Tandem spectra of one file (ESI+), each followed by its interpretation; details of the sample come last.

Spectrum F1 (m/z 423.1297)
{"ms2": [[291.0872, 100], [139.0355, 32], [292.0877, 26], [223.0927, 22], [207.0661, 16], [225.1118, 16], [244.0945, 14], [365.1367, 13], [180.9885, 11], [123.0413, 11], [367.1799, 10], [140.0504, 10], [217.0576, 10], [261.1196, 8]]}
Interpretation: Best ion formula, uncertain: C20H23O10+. Retention time: 85 s.

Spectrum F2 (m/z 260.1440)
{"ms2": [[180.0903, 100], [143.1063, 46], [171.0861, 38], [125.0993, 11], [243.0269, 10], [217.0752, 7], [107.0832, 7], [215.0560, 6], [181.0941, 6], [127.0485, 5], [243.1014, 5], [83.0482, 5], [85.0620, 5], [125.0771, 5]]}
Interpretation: Low-mass fragments fit 171.0861 C6H11N4O2+, 143.1063 C8H15O2+. No confident formula. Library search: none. Retention time: 59 s.

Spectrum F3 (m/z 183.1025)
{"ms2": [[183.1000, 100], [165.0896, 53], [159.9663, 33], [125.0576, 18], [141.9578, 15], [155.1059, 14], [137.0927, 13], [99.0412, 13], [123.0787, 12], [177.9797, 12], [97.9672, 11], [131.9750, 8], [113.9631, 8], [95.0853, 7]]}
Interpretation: Mass differences fit CO to 155.1059. Low-mass fragments fit 155.1059 C9H15O2+, 95.0853 C7H11+. No confident formula. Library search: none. Retention time: 94 s.

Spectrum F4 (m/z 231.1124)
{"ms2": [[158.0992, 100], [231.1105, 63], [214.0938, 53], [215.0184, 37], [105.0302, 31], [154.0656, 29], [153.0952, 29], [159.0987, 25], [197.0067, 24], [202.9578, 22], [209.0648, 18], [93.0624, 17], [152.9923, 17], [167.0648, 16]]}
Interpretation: Composition C13H15N2O2+; not identified further. This scan alone may not settle the call. Some main peaks are unassigned, so the spectrum may be mixed. Retention time: 107 s.

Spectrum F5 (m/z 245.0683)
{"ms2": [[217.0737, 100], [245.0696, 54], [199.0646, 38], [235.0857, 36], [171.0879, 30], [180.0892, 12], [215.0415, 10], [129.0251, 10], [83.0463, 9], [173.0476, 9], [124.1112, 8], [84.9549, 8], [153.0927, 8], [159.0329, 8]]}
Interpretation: Likely metal adduct ion. (p = 0.85). Retention time: 59 s.

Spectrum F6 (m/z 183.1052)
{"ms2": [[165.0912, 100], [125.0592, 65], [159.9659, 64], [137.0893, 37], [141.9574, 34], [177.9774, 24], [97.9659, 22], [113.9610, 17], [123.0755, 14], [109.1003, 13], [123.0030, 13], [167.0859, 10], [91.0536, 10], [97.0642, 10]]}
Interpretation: Likely inorganic or metal-containing ion. This scan alone may not settle the call. (p = 0.77). Retention time: 91 s.

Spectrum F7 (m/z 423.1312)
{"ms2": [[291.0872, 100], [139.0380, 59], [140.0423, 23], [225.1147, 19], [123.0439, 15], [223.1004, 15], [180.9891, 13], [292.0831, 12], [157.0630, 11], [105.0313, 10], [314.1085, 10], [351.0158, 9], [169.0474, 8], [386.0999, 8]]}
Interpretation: Mass differences fit C5H8O4 to 291.0872. Low-mass fragments fit 123.0439 C7H7O2+. No confident formula. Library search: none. Retention time: 87 s.

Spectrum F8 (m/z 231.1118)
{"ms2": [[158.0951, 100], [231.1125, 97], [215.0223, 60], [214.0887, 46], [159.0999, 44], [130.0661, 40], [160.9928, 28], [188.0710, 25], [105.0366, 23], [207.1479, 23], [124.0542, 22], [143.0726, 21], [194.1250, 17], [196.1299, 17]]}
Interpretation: Composition C13H15N2O2+; not identified further. This scan alone may not settle the call. Some main peaks are unassigned, so the spectrum may be mixed. Retention time: 105 s.

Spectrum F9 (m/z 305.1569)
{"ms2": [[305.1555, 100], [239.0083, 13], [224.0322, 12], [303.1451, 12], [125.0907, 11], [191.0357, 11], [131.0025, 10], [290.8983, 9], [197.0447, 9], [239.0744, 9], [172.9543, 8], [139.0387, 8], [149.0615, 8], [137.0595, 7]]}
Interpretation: Best ion formula, uncertain: C12H26NaO7+. This ion alone may not settle the call. Retention time: 87 s.

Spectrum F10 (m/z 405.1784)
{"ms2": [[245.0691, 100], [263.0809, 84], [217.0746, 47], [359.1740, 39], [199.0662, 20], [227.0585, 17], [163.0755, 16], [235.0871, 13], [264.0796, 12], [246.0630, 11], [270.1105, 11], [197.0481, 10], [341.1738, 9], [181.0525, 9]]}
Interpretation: Best ion formula, uncertain: C22H26N2NaO4+. This scan alone may not settle the call. Retention time: 55 s.

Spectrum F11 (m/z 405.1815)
{"ms2": [[245.0672, 100, "C13H11NO4+•"], [263.0814, 88, "C16H11N2O2+"], [217.0719, 64, "C12H11NO3+•"], [199.0630, 50], [359.1766, 33], [341.1676, 18], [218.0767, 14], [105.0338, 13, "C7H5O+"], [125.0977, 13], [360.1798, 12], [215.0566, 11, "C12H9NO3+•"], [183.1020, 11], [239.1291, 11, "C16H17NO+•"], [173.0482, 10]]}
Interpretation: Best ion formula, uncertain: C24H25N2O4+. This scan alone may not settle the call. (p = 0.64). Retention time: 54 s.

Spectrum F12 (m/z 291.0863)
{"ms2": [[139.0376, 100, "C7H7O3+"], [123.0415, 54], [291.0859, 34, "C15H15O6+ precursor"], [165.0525, 25], [207.0654, 14], [140.0417, 10], [147.0443, 9, "C9H7O2+"], [161.0569, 7], [181.0480, 6, "C9H9O4+"], [273.0764, 4], [205.0876, 3], [189.0503, 3], [153.0588, 3], [133.0644, 3]]}
Interpretation: Composition C15H15O6+; not identified further. This scan alone may not settle the call. (p = 0.98). Retention time: 102 s.
Structure candidates for C15H14O6 [M+H]+, most likely first: epicatechin, Oc1cc(O)c2c(c1)OC(c1ccc(O)c(O)c1)C(O)C2, p=24%; 3`,4,4`,5,7-Pentahydroxyflavan, Oc1cc(O)c2c(c1)OC(c1ccc(O)c(O)c1)CC2O, p=5%; none of these, p=71%

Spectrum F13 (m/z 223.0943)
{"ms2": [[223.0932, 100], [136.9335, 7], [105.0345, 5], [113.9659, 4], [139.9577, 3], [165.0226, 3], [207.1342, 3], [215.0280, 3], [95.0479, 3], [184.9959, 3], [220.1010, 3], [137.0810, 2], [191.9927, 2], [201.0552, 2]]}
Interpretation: Best ion formula, uncertain: C10H16NaO4+. This scan alone may not settle the call. Retention time: 90 s.

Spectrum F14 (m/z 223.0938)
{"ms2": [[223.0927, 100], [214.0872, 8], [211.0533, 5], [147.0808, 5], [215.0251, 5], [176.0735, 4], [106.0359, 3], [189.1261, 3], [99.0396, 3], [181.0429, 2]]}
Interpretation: Best ion formula, uncertain: C10H16NaO4+. This scan alone may not settle the call. Retention time: 86 s.

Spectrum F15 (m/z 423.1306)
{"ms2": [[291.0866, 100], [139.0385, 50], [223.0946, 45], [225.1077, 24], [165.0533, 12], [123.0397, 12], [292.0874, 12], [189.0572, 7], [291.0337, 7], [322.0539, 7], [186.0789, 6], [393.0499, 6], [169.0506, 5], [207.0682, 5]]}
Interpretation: Mass differences fit C5H8O4 to 291.0866. Low-mass fragments fit 139.0385 C7H7O3+. No confident formula. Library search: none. Retention time: 91 s.

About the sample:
Species: Homo sapiens
Instrument: maXis
Material: feces
Project: Danone fermentation study
MassIVE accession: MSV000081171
